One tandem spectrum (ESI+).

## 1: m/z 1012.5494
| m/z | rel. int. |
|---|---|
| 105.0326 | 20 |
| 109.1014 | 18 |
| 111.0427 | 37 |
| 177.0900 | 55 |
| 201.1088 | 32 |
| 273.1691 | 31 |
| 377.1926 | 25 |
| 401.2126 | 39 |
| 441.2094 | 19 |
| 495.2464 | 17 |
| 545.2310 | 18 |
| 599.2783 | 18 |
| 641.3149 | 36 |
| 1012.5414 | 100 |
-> Best ion formula, uncertain: C51H82NO19+. Retention time: 430 s.
Annotated peaks: 1012.5414 C51H82NO19+ precursor; 441.2094 C22H33O9+; 377.1926 C21H29O6+; 273.1691 C14H25O5+; 201.1088 C10H17O4+; 177.0900 C11H13O2+; 111.0427 C6H7O2+; 109.1014 C8H13+; 105.0326 C7H5O+

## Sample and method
Sample origin: Homo sapiens
Instrument: maXis
Preparation in this study: Skin swab extracts analysed by LC-MS/MS on a Bruker maXis qTOF; reference samples (standards, microbial cultures) run in the same way.
Material: skin swab
Project: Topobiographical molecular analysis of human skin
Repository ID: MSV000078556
